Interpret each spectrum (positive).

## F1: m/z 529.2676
[81.0701,13] [C6H9+] [85.1014,9] [C6H13+] [95.0856,22] [C7H11+] [97.1014,8] [C7H13+] [109.1013,12] [C8H13+] [123.1170,7] [C9H15+] [211.2059,24] [C14H27O+] [229.2168,7] [C14H29O2+] [285.2427,100] [C17H33O3+] [388.2936,6]
Call: Likely the lipid SQMG 14:0 (C23H44O11S, [M+H]+). RT 9.9 min.

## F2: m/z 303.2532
[81.0702,56] [C6H9+] [83.0858,23] [C6H11+] [85.1014,49] [C6H13+] [95.0857,98] [C7H11+] [97.1013,26] [C7H13+] [109.1014,52] [C8H13+] [111.1169,19] [C8H15+] [123.1170,30] [C9H15+] [211.2058,37] [C14H27O+] [285.2428,100] [C17H33O3+]
Call: A weak lead: MG 14:0, C17H34O4, [M+H]+. RT 9.9 min.

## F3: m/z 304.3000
[91.0543,38] [C7H7+] [212.2375,24] [C14H30N+] [304.3002,100] [C21H38N+ (precursor)]
Call: [M]+ of C21H38N: Benzododecinium, CCCCCCCCCCCC[N+](C)(C)Cc1ccccc1, or an isomer much like it. RT 9.7 min.
Structure candidates for C21H38N [M]+, most likely first: Benzododecinium, CCCCCCCCCCCC[N+](C)(C)Cc1ccccc1 (0.97); none of these (0.03)

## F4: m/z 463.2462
[79.0545,12] [C6H7+] [81.0701,29] [C6H9+] [93.0700,14] [C7H9+] [95.0857,36] [C7H11+] [98.9843,24] [H4O4P+] [109.1013,23] [C8H13+] [121.1014,12] [C9H13+] [155.0106,65] [C3H8O5P+] [309.2428,100] [C19H33O3+] [445.2355,15] [C22H38O7P+]
Call: Tentative composition C22H40O8P+. RT 9.8 min.

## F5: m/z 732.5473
[87.0442,2] [97.0649,3] [99.0805,5] [C6H11O+] [101.0962,4] [C6H13O+] [115.0755,17] [C6H11O2+] [117.0911,100] [C6H13O2+] [175.1331,40] [C9H19O3+] [233.1750,16] [C12H25O4+] [291.2167,4]
Call: Tentatively PPG (12), CC(O)COC(C)COC(C)COC(C)COC(C)COC(C)COC(C)COC(C)COC(C)COC(C)COC(C)COC(C)CO (C36H74O13, [M+NH4]+). RT 9.7 min.
Structure candidates for C36H74O13 [M+NH4]+, most likely first: PPG (12), CC(O)COC(C)COC(C)COC(C)COC(C)COC(C)COC(C)COC(C)COC(C)COC(C)COC(C)COC(C)CO (0.68); OCCCOCCCOCCCOCCCOCCCOCCCOCCCOCCCOCCCOCCCOCCCOCCCO (0.05); none of these (0.27)

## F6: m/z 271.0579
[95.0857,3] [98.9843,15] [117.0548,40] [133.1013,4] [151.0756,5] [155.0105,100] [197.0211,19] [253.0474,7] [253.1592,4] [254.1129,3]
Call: Formula candidates: C8H16O8P+, score 0.80; C13H12NaO5+, score 0.18. If right, neutral C8H15O8P, [M+H]+. Under C8H16O8P+: peaks explained: 253.0474 C8H14O7P+, 197.0211 C5H10O6P+, 155.0105 C3H8O5P+, 117.0548 C5H9O3+, 98.9843 H4O4P+. RT 10.1 min.

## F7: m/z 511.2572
[81.0701,53] [C6H9+] [95.0856,93] [C7H11+] [109.0286,66] [C6H5O2+] [109.1014,67] [C8H13+] [111.0442,63] [C6H7O2+] [191.0010,55] [C6H7O5S+] [211.2060,100] [C14H27O+] [285.2430,65] [C17H33O3+] [339.2896,69] [C21H39O3+] [511.2563,86] [C23H43O10S+ (precursor)]
Call: Likely the lipid SQMG 14:0 (C23H44O11S, [M+H-H2O]+). RT 9.9 min.

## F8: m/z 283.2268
[81.0702,48] [C6H9+] [83.0858,59] [C6H11+] [85.1014,37] [C6H13+] [95.0856,62] [C7H11+] [97.1012,47] [C7H13+] [109.1014,38] [C8H13+] [113.0963,39] [C7H13O+] [121.1014,57] [C9H13+] [265.1227,100] [283.2279,99] [C17H31O3+ (precursor)]
Call: Composition C17H31O3+; not identified further. RT 9.8 min.

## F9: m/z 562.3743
[86.0967,4] [C5H12N+] [93.0701,3] [104.1071,100] [C5H14NO+] [119.0858,2] [131.0855,3] [132.1021,23] [C6H14NO2+] [149.0963,2] [178.1079,5] [C7H16NO4+] [562.3741,69] [C32H52NO7+ (precursor)]
Call: Tentatively LDGCC 22:6, CCC=CCC=CCC=CCC=CCC=CCC=CCCC(=O)OCC(O)COC(OCC[N+](C)(C)C)C(=O)[O-] or a related isomer (C32H51NO7, [M+H]+). RT 9.7 min.
Structure candidates for C32H51NO7 [M+H]+, most likely first: LDGCC 22:6, CCC=CCC=CCC=CCC=CCC=CCC=CCCC(=O)OCC(O)COC(OCC[N+](C)(C)C)C(=O)[O-] (0.66); CCC=CCC=CCC=CCC=CCC=CCC=CCCC(=O)OC(CO)COC(OCC[N+](C)(C)C)C(=O)[O-] (in silico) (0.03); none of these (0.31)

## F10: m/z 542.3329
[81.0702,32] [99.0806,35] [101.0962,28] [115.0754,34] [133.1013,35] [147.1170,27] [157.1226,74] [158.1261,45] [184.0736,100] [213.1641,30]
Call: By mass alone: 157.1226 C9H17O2+, 147.1170 C11H15+, 133.1013 C10H13+, 115.0754 C6H11O2+, 101.0962 C6H13O+, 99.0806 C6H11O+, 81.0702 C6H9+. RT 10.0 min.

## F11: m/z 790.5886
[87.0442,2] [97.0649,3] [99.0805,5] [C6H11O+] [101.0962,4] [C6H13O+] [115.0755,19] [C6H11O2+] [117.0911,100] [C6H13O2+] [175.1331,41] [C9H19O3+] [184.0735,4] [233.1750,15] [C12H25O4+] [291.2169,3]
Call: [M+NH4]+ of C39H80O14, probably CC(O)COC(C)COC(C)COC(C)COC(C)COC(C)COC(C)COC(C)COC(C)COC(C)COC(C)COC(C)COC(C)CO. RT 10.0 min.
Structure candidates for C39H80O14 [M+NH4]+, most likely first: CC(O)COC(C)COC(C)COC(C)COC(C)COC(C)COC(C)COC(C)COC(C)COC(C)COC(C)COC(C)COC(C)CO (0.76); none of these (0.24)

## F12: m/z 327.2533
[81.0702,86] [C6H9+] [95.0857,100] [C7H11+] [107.0856,38] [C8H11+] [109.1013,47] [C8H13+] [121.1014,41] [C9H13+] [133.1013,36] [C10H13+] [135.1169,38] [C10H15+] [217.1953,75] [C16H25+] [227.1046,40] [235.2060,50] [C16H27O+]
Call: A weak lead: MG 16:2, C19H34O4, [M+H]+. RT 9.7 min.

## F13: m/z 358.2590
[93.0700,2] [107.0492,2] [109.0649,2] [121.0649,29] [C8H9O+] [147.0806,3] [149.0963,100] [C10H13O+] [189.1276,3] [207.1381,11] [341.2327,3]
Call: Tentative composition C19H36NO5+. A better scan would help confirm this. RT 9.7 min.

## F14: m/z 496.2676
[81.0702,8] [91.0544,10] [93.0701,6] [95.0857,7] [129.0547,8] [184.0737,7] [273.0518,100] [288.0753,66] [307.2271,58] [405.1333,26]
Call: Composition C22H43NO9P+; not identified further. This ion alone may not settle the call. Much of the strong signal is not assigned to this ion. RT 9.6 min.

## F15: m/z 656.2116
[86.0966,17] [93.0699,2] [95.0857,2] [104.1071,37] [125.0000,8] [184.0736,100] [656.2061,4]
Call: By mass alone: 104.1071 C5H14NO+, 86.0966 C5H12N+. Formula candidates: C29H39NO14P+, score 0.43; C36H34NO11+, score 0.38. RT 9.9 min.

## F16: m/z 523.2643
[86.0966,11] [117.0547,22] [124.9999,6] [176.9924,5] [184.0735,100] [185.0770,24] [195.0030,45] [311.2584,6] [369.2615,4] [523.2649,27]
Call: By mass alone: 117.0547 C5H9O3+, 86.0966 C5H12N+. RT 10.1 min.

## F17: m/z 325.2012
[111.0441,4] [C6H7O2+] [153.0548,7] [C8H9O3+] [181.0498,4] [C9H9O4+] [191.1066,5] [C12H15O2+] [209.1174,92] [C12H17O3+] [237.1124,100] [C13H17O4+] [251.1276,2] [269.1385,22] [C14H21O5+] [293.1756,10] [C17H25O4+] [325.2019,5] [C18H29O5+ (precursor)]
Call: Likely formula C18H28O5 ([M+H]+, ion C18H29O5+). RT 10.0 min.

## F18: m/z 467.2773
[81.0701,10] [C6H9+] [83.0858,7] [C6H11+] [85.1015,8] [C6H13+] [95.0856,13] [C7H11+] [98.9844,12] [H4O4P+] [109.1013,8] [C8H13+] [137.0000,4] [C3H6O4P+] [155.0106,44] [C3H8O5P+] [313.2741,100] [C19H37O3+] [449.2672,11] [C22H42O7P+]
Call: Tentative composition C22H44O8P+. RT 9.7 min.

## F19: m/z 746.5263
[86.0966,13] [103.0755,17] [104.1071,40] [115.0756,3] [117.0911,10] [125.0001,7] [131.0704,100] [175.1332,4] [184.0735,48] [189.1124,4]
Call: By mass alone: 131.0704 C6H11O3+, 117.0911 C6H13O2+, 104.1071 C5H14NO+, 103.0755 C5H11O2+, 86.0966 C5H12N+. RT 9.8 min.

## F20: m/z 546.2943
[81.0701,9] [C6H9+] [85.1013,8] [C6H13+] [95.0856,17] [C7H11+] [109.1013,10] [C8H13+] [123.1169,6] [C9H15+] [184.0734,19] [C9H12O4+•] [211.2058,24] [C14H27O+] [229.2164,6] [C14H29O2+] [285.2426,100] [C17H33O3+] [303.2531,13] [C17H35O4+]
Call: A weak lead: SQMG 14:0, C23H44O11S, [M+NH4]+. RT 10.0 min.

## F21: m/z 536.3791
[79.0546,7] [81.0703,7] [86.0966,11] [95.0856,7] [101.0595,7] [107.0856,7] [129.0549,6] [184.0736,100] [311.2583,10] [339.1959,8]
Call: By mass alone: 129.0549 C6H9O3+, 107.0856 C8H11+, 101.0595 C5H9O2+, 95.0856 C7H11+, 86.0966 C5H12N+, 81.0703 C6H9+, 79.0546 C6H7+. RT 10.0 min.

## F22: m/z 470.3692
[81.0701,8] [C6H9+] [85.1014,15] [C6H13+] [89.0598,100] [C4H9O2+] [95.0855,9] [C7H11+] [107.0856,9] [C8H11+] [117.0910,8] [C6H13O2+] [133.0860,53] [C6H13O3+] [177.1126,14] [C8H17O4+] [327.2024,11] [C14H31O8+] [453.3403,14]
Call: Tentatively CCCCCCCCCOCCOCCOCCOCCOCCOCCOCCO or a related isomer (C23H48O8, [M+NH4]+). Class: Organooxygen compounds. RT 9.9 min.
Structure candidates for C23H48O8 [M+NH4]+, most likely first: CCCCCCCCCOCCOCCOCCOCCOCCOCCOCCO (0.27); none of these (0.73)

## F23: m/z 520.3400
[86.0966,10] [C5H12N+] [125.0000,5] [C2H6O4P+] [144.1021,2] [184.0736,100] [C5H15NO4P+] [236.1496,24] [502.3528,5]
Call: Likely the lipid LPC 18:2 (C26H50NO7P, [M+H]+). RT 9.8 min.

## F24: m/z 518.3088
[98.9842,5] [H4O4P+] [117.0547,100] [C5H9O3+] [155.0105,9] [C3H8O5P+] [173.0211,4] [C3H10O6P+] [197.0211,4] [247.0579,3] [253.0473,12] [C8H14O7P+] [311.2583,6] [C19H35O3+] [329.2690,49] [C19H37O4+]
Call: A weak lead: LPG 16:0;O, C22H45O10P, [M+NH4]+. RT 10.1 min.

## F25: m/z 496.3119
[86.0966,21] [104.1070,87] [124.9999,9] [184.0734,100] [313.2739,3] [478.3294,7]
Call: By mass alone: 104.1070 C5H14NO+, 86.0966 C5H12N+. RT 10.0 min.

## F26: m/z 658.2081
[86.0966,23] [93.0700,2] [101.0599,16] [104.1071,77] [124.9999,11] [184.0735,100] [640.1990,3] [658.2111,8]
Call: By mass alone: 104.1071 C5H14NO+, 101.0599 C5H9O2+, 86.0966 C5H12N+. RT 9.9 min.

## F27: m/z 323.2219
[109.1013,10] [C8H13+] [121.1013,12] [C9H13+] [137.0962,11] [C9H13O+] [149.0963,30] [C10H13O+] [163.1119,9] [C11H15O+] [173.1175,8] [C9H17O3+] [181.1224,10] [C11H17O2+] [189.0912,11] [291.1956,100] [C18H27O3+] [323.2227,10] [C19H31O4+ (precursor)]
Call: A weak lead: FA 18:4;O2 methyl ester, C19H30O4, [M+H]+. RT 10.1 min.

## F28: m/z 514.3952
[85.1014,16] [C6H13+] [89.0599,100] [C4H9O2+] [93.0701,7] [C7H9+] [105.0699,8] [C8H9+] [117.0909,9] [C6H13O2+] [133.0861,57] [C6H13O3+] [177.1124,17] [C8H17O4+] [215.2009,7] [C13H27O2+] [259.2262,7] [C15H31O3+] [497.3684,13] [C25H53O9+]
Call: Tentatively CCCCCCCCCOCCOCCOCCOCCOCCOCCOCCOCCO or a related isomer (C25H52O9, [M+NH4]+). RT 9.9 min.
Structure candidates for C25H52O9 [M+NH4]+, most likely first: CCCCCCCCCOCCOCCOCCOCCOCCOCCOCCOCCO (0.27); none of these (0.73)

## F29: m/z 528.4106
[87.0806,100] [C5H11O+] [93.0700,6] [C7H9+] [104.1071,10] [105.0702,5] [C8H9+] [117.0912,6] [C6H13O2+] [131.0856,6] [C10H11+] [133.1013,7] [C10H13+] [145.1225,56] [C8H17O2+] [173.1325,5] [C13H17+] [203.1644,6] [C11H23O3+]
Call: Tentatively CCOCC(C)OCC(C)OCC(C)OCC(C)OCC(C)OCC(C)OCC(C)OCC(C)O or a related isomer (C26H54O9, [M+NH4]+). RT 9.7 min.
Structure candidates for C26H54O9 [M+NH4]+, most likely first: CCOCC(C)OCC(C)OCC(C)OCC(C)OCC(C)OCC(C)OCC(C)OCC(C)O (0.34); CCOC(C)COC(C)COC(C)COC(C)COC(C)COC(C)COC(C)COC(C)CO (0.11); CCC(C)C(O)OCCCOCCCOCCCOCCCOCCCOCCCOCCCO (0.04); none of these (0.51)

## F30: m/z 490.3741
[86.0966,3] [104.1071,95] [C5H14NO+] [132.1021,18] [C6H14NO2+] [490.3743,100] [C26H52NO7+ (precursor)]
Call: Likely LDGCC 16:0, CCCCCCCCCCCCCCCC(=O)OCC(O)COC(OCC[N+](C)(C)C)C(=O)[O-] or a close isomer (C26H51NO7, [M+H]+). RT 10.0 min.
Structure candidates for C26H51NO7 [M+H]+, most likely first: LDGCC 16:0, CCCCCCCCCCCCCCCC(=O)OCC(O)COC(OCC[N+](C)(C)C)C(=O)[O-] (0.84); none of these (0.16)

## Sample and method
Source given for the study: Ocean Environmental Samples
Instrument: Q Exactive
Method: Q Exactive
Study: 220420 EcoHABMBARI0421 EnvMetabOrbi
Tags: Ocean
Accession: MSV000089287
